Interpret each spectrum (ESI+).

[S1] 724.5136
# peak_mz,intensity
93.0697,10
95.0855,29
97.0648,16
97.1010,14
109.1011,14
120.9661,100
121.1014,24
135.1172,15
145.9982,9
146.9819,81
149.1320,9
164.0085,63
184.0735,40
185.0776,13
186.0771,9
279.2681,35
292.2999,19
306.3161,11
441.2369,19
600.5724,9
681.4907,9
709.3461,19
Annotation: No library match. No formula scored well. By mass alone: 135.1172 C10H15+, 121.1014 C9H13+, 109.1011 C8H13+, 97.0648 C6H9O+, 95.0855 C7H11+. Observed at 59.1 min.

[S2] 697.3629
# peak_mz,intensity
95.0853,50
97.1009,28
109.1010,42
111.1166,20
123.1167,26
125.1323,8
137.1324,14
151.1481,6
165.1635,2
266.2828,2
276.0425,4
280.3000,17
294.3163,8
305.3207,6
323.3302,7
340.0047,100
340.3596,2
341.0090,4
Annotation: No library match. No formula scored well. By mass alone: 123.1167 C9H15+, 111.1166 C8H15+, 109.1010 C8H13+, 97.1009 C7H13+, 95.0853 C7H11+. Observed at 59.3 min.

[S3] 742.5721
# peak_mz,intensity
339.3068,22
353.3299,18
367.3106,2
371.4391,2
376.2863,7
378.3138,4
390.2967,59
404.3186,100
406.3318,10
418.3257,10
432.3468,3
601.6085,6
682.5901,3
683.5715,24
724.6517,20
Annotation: Ion formula probably C42H81NO7P+. Observed at 59.3 min.

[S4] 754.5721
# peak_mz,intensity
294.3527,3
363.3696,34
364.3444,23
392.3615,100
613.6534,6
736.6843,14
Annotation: Composition C43H81NO7P+; not identified further. This scan alone may not settle the call. Observed at 59.4 min.

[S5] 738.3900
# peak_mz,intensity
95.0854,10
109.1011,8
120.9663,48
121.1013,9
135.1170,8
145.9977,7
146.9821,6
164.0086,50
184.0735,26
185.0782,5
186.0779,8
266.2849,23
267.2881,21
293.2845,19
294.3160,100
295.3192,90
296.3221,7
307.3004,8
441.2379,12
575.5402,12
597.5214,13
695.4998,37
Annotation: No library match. No formula scored well. By mass alone: 135.1170 C10H15+, 121.1013 C9H13+, 109.1011 C8H13+, 95.0854 C7H11+. Observed at 59.4 min.

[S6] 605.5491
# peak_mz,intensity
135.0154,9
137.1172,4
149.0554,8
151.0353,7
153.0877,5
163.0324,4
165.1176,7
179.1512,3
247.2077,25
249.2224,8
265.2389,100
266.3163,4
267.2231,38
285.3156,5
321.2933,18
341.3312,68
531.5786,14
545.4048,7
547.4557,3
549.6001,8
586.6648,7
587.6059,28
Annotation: Ion formula probably C39H73O4+. This scan alone may not settle the call. Much of the strong signal is not assigned to this ion. Observed at 59.7 min.

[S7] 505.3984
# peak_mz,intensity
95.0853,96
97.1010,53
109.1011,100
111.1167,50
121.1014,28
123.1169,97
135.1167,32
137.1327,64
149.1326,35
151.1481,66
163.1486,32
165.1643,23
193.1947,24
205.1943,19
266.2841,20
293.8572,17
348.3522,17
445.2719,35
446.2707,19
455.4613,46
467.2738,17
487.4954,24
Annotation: Ion formula probably C30H53N2O4+. This scan alone may not settle the call. (p = 0.68). Observed at 59.7 min.

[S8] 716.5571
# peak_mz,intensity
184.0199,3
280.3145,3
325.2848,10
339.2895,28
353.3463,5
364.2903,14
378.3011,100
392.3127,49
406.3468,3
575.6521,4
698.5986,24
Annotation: Ion formula probably C40H79NO7P+. (p = 0.51). Observed at 59.7 min.

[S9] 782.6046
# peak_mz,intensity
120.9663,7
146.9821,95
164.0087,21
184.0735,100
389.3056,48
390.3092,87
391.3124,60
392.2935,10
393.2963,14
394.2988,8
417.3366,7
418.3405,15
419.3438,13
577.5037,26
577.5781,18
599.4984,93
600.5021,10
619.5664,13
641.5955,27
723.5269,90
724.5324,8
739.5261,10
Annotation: Ion formula probably C45H85NO7P+. This scan alone may not settle the call. Observed at 59.9 min.

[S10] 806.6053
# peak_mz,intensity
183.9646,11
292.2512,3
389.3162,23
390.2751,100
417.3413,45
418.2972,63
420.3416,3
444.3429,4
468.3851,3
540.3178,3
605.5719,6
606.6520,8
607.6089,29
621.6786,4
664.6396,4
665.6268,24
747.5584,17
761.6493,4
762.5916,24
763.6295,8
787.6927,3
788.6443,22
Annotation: Assigned ions: 418.2972 C25H40NO4+, 390.2751 C20H41NO4P+, 389.3162 C22H46O3P+. Ion formula probably C47H85NO7P+. (p = 0.58). Observed at 60.1 min.

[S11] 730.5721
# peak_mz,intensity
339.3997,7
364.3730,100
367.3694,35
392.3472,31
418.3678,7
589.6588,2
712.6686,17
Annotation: Composition C41H81NO7P+; not identified further. This scan alone may not settle the call. Observed at 60.1 min.

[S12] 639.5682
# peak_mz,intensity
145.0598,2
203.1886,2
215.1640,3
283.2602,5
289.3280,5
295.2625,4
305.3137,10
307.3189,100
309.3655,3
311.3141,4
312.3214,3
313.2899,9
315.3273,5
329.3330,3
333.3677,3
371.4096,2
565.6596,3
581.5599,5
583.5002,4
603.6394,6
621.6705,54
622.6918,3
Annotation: Ion formula probably C43H75O3+. This scan alone may not settle the call. Much of the strong signal is not assigned to this ion. Observed at 60.2 min.

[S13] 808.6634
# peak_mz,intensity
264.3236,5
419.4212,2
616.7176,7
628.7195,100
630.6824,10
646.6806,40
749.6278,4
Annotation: Composition C48H90NO8+; not identified further. This scan alone may not settle the call. Much of the strong signal is not assigned to this ion. Observed at 60.3 min.

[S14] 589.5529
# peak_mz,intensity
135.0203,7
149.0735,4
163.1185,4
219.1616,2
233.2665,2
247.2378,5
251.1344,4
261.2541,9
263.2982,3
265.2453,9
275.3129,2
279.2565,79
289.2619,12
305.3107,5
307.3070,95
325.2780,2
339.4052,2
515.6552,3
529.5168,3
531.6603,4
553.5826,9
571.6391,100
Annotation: Composition C39H73O3+; not identified further. This scan alone may not settle the call. Much of the strong signal is not assigned to this ion. Observed at 60.3 min.

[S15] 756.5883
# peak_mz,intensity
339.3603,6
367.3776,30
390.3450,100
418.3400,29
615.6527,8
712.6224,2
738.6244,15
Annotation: Composition C43H83NO7P+; not identified further. This scan alone may not settle the call. Much of the strong signal is not assigned to this ion. Observed at 60.5 min.

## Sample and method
Sample origin: Homo sapiens
Mass spectrometer: LTQ Orbitrap Velos
Material: Calu-3 2B4 cells
Time: 0 hours
Method: lipidomics, positive mode
Treatment: icMERS-CoV infection
Data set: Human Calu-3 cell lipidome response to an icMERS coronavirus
